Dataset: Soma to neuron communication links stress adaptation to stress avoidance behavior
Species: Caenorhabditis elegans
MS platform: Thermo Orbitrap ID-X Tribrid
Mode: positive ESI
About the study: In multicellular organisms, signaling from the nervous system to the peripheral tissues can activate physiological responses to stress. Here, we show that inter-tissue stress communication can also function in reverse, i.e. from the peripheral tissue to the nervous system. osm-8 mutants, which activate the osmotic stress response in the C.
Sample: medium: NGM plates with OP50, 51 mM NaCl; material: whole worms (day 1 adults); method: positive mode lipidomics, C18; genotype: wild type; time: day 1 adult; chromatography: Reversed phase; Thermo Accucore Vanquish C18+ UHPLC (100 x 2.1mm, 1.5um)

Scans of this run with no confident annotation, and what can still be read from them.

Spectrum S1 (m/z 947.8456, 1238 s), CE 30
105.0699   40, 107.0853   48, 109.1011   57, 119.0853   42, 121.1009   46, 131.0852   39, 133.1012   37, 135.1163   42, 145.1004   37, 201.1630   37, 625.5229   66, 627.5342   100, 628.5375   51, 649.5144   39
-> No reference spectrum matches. Formula: undetermined. By mass alone: 135.1163 C10H15+, 133.1012 C10H13+, 131.0852 C10H11+, 121.1009 C9H13+, 119.0853 C9H11+, 109.1011 C8H13+, 107.0853 C8H11+, 105.0699 C8H9+. The spectrum may be mixed.

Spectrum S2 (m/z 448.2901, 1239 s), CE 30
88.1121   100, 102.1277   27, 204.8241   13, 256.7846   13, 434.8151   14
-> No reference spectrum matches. Formula candidates: C22H42NO8+ (58% of fragment height). By mass alone: 102.1277 C6H16N+, 88.1121 C5H14N+.

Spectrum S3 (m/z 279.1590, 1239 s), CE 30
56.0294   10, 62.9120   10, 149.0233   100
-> Likely formula C16H22O4 ([M+H]+, ion C16H23O4+). Likely class: Benzene and substituted derivatives.
Possible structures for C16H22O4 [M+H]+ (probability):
Dibutyl phthalate, CCCCOC(=O)c1ccccc1C(=O)OCCCC 0.26
Octyl hydrogen phthalate, CCCCCCCCOC(=O)c1ccccc1C(=O)O 0.07
Diisobutyl phthalate, CC(C)COC(=O)c1ccccc1C(=O)OCC(C)C 0.06
none of these 0.61
Fragment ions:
149.0233: C8H5O3+

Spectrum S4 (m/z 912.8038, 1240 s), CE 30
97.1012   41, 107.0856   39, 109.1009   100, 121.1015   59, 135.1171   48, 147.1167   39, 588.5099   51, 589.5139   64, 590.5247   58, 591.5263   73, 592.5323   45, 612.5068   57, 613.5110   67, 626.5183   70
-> Composition C58H106NO6+; not identified further.

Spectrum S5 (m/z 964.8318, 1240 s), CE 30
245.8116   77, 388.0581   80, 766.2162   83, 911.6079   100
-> Ion formula probably C62H110NO6+. Some main peaks are unassigned, so the spectrum may be mixed.

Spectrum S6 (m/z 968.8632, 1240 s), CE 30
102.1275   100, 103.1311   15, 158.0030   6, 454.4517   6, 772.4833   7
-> Ion formula probably C62H114NO6+.

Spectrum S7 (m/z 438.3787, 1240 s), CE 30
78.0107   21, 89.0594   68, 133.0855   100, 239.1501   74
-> Likely formula C23H48O6 ([M+NH4]+, ion C23H52NO6+). Likely class: Organooxygen compounds. This scan alone may not settle the call.
Possible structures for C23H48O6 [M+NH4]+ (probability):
2-[2-[2-[2-(2-tridecoxyethoxy)ethoxy]ethoxy]ethoxy]ethanol, CCCCCCCCCCCCCOCCOCCOCCOCCOCCO 0.30
CCCCCCCCCCCC(C)OCCOCCOCCOCCOCCO (in silico) 0.03
none of these 0.67

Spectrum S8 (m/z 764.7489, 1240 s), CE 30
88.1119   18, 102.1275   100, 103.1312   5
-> Ion formula probably C49H98NO4+. This scan alone may not settle the call. The spectrum may be mixed.

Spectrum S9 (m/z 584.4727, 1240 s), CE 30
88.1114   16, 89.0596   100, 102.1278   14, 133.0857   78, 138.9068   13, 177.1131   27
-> [M+NH4]+ of C30H62O9; a weak lead is CCCCCCCCCCCCCCOCCOCCOCCOCCOCCOCCOCCOCCO or something close to it.
Possible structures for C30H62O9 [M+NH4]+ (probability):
CCCCCCCCCCCCCCOCCOCCOCCOCCOCCOCCOCCOCCO 0.58
none of these 0.42
Fragment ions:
89.0596: C4H9O2+
133.0857: C6H13O3+

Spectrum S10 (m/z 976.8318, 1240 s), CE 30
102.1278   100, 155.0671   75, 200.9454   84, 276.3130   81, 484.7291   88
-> Ion formula probably C63H110NO6+. Some main peaks are unassigned, so the spectrum may be mixed.

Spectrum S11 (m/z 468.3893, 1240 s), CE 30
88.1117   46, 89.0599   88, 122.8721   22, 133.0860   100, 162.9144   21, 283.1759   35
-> Ion formula probably C24H54NO7+. Likely class: Organooxygen compounds.

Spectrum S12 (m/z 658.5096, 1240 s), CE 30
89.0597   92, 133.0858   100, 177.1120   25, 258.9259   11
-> Likely formula C33H68O11 ([M+NH4]+, ion C33H72NO11+). Likely class: Organooxygen compounds.
Possible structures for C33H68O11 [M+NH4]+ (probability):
C13-Alcohol-10-ethoxylate, CCCCCCCCCCCCCOCCOCCOCCOCCOCCOCCOCCOCCOCCOCCO 0.22
none of these 0.78
Fragment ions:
89.0597: C4H9O2+
133.0858: C6H13O3+
177.1120: C8H17O4+

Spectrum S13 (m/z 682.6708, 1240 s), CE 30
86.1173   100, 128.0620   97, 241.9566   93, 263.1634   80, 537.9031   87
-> Ion formula probably C43H88NO4+. This scan alone may not settle the call. Some main peaks are unassigned, so the spectrum may be mixed.

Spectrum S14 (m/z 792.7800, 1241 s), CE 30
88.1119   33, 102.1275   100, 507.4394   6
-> Ion formula probably C51H102NO4+. This scan alone may not settle the call.

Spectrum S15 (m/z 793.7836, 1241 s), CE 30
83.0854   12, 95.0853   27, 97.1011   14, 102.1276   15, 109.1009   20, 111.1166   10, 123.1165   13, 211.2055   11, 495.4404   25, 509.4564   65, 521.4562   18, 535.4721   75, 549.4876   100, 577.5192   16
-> Ion formula probably C51H102NO4+. What was isolated is the M+1 isotope of that ion.

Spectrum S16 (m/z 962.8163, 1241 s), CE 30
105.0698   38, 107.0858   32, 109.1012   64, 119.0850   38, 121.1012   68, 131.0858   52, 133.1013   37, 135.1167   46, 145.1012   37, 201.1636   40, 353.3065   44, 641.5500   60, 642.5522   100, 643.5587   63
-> Composition C62H108NO6+; not identified further.
Fragment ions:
105.0698: C8H9+
107.0858: C8H11+
109.1012: C8H13+
119.0850: C9H11+
121.1012: C9H13+
131.0858: C10H11+
133.1013: C10H13+
135.1167: C10H15+
145.1012: C11H13+
201.1636: C15H21+
353.3065: C25H39N+•
641.5500: C42H73O4+

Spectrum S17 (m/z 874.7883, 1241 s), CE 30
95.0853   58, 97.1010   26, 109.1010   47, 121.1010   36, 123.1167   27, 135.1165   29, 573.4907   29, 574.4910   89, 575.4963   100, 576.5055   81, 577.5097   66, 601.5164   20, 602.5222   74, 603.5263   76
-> Composition C55H104NO6+; not identified further.

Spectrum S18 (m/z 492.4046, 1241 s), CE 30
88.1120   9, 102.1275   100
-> Ion formula probably C30H54NO4+.
Fragment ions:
88.1120: C5H14N+
102.1275: C6H16N+

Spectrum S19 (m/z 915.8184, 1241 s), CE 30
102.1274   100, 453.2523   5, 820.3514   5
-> Ion formula probably C58H108NO6+. What was isolated is the M+1 isotope of that ion.

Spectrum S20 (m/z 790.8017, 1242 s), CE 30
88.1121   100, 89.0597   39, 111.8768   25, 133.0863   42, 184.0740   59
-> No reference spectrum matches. Formula: undetermined. By mass alone: 89.0597 C4H9O2+, 88.1121 C5H14N+.

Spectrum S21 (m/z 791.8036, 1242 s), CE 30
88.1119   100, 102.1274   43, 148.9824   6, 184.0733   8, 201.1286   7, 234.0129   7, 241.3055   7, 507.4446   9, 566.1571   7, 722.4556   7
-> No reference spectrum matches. Formula: undetermined. By mass alone: 102.1274 C6H16N+, 88.1119 C5H14N+.

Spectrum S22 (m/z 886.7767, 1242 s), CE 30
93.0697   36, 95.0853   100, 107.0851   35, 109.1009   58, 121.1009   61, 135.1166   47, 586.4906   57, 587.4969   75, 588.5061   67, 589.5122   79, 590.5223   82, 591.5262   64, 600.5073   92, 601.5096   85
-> Composition C56H102NO6+; not identified further. What was isolated is the M+2 isotope of that ion.

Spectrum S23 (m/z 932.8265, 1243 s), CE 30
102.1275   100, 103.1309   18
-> Ion formula probably C58H110NO7+. Another ion of the same compound would help confirm this. The spectrum may be mixed.
Fragment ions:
102.1275: C6H16N+

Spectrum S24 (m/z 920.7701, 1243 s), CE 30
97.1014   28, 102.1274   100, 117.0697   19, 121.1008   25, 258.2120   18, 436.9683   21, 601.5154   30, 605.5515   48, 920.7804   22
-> Ion formula probably C59H102NO6+.
Fragment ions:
97.1014: C7H13+
117.0697: C9H9+
121.1008: C9H13+
605.5515: C42H71NO+•

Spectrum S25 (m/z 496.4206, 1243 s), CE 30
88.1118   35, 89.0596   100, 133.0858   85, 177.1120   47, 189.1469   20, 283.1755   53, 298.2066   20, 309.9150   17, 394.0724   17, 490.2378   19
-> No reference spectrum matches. Formula: undetermined. By mass alone: 133.0858 C6H13O3+, 89.0596 C4H9O2+, 88.1118 C5H14N+.

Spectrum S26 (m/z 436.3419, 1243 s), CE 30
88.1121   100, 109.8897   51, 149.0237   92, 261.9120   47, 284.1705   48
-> Ion formula probably C26H46NO4+.
Fragment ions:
149.0237: C8H5O3+

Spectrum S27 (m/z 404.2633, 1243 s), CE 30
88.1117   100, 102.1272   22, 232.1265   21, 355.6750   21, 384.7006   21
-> Ion formula probably C20H38NO7+. This scan alone may not settle the call.
Fragment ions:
88.1117: C5H14N+
102.1272: C6H16N+

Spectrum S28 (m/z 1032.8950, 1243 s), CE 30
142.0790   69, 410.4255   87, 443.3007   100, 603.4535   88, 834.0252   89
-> Ion formula probably C67H118NO6+.

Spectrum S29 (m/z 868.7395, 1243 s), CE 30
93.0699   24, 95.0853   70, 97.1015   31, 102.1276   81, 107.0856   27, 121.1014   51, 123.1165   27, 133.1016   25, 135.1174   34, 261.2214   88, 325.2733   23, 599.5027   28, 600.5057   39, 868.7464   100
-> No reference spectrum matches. Formula: undetermined. By mass alone: 123.1165 C9H15+, 107.0856 C8H11+, 102.1276 C6H16N+, 95.0853 C7H11+, 93.0699 C7H9+.
